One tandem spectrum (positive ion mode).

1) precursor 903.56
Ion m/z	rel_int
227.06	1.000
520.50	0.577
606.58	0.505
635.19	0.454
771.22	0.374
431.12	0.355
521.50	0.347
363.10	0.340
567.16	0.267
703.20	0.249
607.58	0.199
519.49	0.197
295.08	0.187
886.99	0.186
Ion formula probably C55H75N4O7+. This scan alone may not settle the call. Eluted at 12.2 min.

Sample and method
Source: Cyanobacteria
Instrument: maXis
Preparation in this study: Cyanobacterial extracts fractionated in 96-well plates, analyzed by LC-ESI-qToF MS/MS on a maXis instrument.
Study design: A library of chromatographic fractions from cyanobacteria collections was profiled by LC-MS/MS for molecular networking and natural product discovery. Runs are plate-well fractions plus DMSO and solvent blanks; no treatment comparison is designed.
Method: LC-ESI-qToF MS/MS, maXis
Project: Cyanobacteria
Repository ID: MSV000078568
